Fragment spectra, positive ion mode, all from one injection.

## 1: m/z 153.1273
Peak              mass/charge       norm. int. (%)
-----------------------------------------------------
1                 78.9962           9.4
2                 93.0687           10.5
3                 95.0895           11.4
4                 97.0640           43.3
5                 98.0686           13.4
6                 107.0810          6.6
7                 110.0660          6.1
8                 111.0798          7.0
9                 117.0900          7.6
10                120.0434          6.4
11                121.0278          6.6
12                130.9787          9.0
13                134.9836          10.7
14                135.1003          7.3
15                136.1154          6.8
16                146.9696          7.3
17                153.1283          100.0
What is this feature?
Ion formula probably C10H17O+. It comes off at 1.5 min.

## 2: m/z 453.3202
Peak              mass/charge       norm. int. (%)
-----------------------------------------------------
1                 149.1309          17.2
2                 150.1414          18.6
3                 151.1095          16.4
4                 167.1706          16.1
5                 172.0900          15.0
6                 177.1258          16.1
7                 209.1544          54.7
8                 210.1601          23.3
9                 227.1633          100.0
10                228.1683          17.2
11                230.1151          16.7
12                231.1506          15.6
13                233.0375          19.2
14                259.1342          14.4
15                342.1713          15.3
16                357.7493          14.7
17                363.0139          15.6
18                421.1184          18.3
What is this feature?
Ion formula probably C26H45O6+. Much of the strong signal is not assigned to this ion. It comes off at 1.6 min.

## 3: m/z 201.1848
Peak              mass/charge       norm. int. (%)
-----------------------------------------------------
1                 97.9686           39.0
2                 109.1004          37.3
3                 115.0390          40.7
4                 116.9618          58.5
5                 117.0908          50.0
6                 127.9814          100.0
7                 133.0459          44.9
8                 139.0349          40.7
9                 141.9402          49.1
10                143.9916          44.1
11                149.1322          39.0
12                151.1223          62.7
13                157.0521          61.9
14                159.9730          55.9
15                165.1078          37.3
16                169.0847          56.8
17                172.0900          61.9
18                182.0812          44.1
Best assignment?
Ion formula probably C12H25O2+. A better scan would help confirm this. Much of the strong signal is not assigned to this ion. It comes off at 1.9 min.

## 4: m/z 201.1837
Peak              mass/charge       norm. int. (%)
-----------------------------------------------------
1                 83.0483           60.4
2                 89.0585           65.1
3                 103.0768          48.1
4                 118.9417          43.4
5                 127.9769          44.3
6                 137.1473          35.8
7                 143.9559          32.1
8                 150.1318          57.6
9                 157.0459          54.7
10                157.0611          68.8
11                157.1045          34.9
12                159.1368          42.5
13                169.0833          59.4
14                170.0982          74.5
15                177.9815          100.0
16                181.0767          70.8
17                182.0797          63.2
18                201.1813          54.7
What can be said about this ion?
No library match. Formula: undetermined. Neutral losses: C3H6 to 159.1368. Fragments with one fitting formula: 89.0585 C4H9O2+. Commonly read as 89.0585 (polyethylene glycol unit), though other structures fit. It comes off at 1.7 min.

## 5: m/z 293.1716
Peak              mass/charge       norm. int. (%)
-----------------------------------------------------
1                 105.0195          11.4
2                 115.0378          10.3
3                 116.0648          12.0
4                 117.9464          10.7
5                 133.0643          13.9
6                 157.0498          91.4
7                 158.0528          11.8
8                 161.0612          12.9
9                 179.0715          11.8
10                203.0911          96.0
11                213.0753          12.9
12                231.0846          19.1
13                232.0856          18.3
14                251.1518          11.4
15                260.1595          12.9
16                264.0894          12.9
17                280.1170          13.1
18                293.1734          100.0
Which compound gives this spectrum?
Ion formula probably C15H26NaO4+. This ion alone may not settle the call. Much of the strong signal is not assigned to this ion. It comes off at 1.9 min.

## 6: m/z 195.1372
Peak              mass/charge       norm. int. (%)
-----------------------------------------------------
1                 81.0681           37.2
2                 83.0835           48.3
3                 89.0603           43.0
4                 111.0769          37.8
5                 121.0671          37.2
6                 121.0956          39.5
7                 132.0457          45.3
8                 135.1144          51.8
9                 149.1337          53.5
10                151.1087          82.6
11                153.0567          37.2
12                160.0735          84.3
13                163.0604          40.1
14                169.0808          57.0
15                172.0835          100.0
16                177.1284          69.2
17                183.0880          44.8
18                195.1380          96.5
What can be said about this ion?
Ion formula probably C12H19O2+. Much of the strong signal is not assigned to this ion. It comes off at 1.6 min.

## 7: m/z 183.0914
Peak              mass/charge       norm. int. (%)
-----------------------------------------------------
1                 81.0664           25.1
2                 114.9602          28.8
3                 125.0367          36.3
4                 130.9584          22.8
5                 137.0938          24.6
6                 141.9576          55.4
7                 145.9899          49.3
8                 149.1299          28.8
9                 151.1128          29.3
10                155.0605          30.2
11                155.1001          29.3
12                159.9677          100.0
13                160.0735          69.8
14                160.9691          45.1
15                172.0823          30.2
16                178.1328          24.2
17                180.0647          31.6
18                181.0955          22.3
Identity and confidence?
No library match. Formula: undetermined. Neutral losses: C2H4 to 155.0605. It comes off at 1.7 min.

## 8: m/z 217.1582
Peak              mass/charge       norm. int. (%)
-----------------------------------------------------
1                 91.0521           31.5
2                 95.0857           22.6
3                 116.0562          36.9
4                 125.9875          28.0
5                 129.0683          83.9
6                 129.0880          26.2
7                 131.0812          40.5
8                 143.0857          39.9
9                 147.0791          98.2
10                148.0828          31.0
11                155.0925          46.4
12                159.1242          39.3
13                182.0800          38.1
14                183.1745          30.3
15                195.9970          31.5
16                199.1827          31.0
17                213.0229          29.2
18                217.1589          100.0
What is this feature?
Ion formula probably C15H21O+. Much of the strong signal is not assigned to this ion. It comes off at 1.5 min.

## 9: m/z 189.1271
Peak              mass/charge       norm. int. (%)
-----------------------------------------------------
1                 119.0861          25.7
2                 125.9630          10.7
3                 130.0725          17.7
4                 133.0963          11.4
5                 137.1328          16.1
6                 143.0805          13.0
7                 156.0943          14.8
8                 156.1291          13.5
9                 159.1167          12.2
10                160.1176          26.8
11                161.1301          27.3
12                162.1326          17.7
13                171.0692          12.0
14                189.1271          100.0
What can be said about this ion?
Ion formula probably C13H17O+. A better scan would help confirm this. It comes off at 1.5 min.

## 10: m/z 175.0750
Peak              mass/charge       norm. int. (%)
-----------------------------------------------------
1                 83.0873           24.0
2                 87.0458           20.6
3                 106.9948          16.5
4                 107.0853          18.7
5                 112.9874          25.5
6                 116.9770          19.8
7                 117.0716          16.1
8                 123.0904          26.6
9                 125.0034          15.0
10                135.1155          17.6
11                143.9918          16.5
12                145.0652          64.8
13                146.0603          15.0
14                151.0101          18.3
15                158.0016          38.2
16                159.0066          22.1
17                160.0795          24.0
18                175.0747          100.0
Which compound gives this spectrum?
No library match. Formula: undetermined. Neutral losses: CH2O to 145.0652. It comes off at 1.8 min.

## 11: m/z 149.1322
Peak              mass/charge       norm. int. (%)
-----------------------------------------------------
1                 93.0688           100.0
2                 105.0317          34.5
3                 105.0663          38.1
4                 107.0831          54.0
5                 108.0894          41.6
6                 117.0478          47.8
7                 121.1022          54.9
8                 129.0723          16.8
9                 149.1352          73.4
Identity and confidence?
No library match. Formula: undetermined. Neutral losses: C4H8 to 93.0688. Fragments with one fitting formula: 121.1022 C9H13+. It comes off at 1.6 min.

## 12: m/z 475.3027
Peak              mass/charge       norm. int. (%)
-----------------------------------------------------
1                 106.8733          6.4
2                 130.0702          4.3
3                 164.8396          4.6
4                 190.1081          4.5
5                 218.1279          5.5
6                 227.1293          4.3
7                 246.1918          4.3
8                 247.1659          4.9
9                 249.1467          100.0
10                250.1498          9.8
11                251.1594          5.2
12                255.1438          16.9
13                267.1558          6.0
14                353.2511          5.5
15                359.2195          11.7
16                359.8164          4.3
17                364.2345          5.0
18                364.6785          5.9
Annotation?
[2M+Na]+ of C13H22O3; best candidate, uncertain: Methyl dihydrojasmonate, CCCCCC1C(=O)CCC1CC(=O)OC. This ion alone may not settle the call. It comes off at 1.5 min.
Peak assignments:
227.1293 C12H19O4+
247.1659 C14H24NaO2+
251.1594 C13H24NaO3+
267.1558 C13H24NaO4+
359.2195 C20H32NaO4+

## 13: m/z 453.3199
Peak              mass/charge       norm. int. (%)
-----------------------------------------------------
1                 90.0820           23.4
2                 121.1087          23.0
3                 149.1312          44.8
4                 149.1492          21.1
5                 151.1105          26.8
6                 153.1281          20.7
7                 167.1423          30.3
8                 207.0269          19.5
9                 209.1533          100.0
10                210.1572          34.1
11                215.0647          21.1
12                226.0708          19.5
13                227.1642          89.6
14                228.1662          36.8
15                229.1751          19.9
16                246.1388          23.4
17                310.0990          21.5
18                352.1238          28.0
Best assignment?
Ion formula probably C26H45O6+. Much of the strong signal is not assigned to this ion. It comes off at 1.6 min.

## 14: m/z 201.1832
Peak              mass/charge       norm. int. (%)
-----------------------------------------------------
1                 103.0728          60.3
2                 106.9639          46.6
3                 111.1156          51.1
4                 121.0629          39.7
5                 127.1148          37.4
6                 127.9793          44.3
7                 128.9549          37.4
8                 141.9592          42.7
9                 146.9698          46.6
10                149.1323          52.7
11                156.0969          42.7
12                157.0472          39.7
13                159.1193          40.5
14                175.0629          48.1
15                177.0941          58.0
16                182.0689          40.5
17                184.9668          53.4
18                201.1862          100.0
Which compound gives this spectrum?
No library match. Formula: undetermined. Fragments with one fitting formula: 111.1156 C8H15+. It comes off at 1.7 min.

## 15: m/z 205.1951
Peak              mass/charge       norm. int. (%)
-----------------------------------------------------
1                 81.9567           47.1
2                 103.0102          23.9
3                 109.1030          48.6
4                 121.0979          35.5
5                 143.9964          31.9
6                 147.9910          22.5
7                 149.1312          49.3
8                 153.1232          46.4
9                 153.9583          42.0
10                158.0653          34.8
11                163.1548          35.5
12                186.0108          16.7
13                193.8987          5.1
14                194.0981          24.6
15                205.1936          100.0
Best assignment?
Ion formula probably C15H25+. Much of the strong signal is not assigned to this ion. It comes off at 1.7 min.

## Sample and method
Source given for the study: Homo sapiens
MS platform: maXis
Preparation in this study: Products extracted in 50:50 ethanol/water, dried, resuspended with internal standards (fluconazole, amitriptyline); UPLC C18 column, maXis Q-TOF, positive ESI, data-dependent MS/MS, m/z 80-2000.
Study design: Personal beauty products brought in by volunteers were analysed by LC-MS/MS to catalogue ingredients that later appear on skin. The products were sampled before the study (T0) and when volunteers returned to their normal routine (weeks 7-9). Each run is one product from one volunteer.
Method: UPLC-Q-TOF maXis positive mode
Material: personal beauty product
Dataset: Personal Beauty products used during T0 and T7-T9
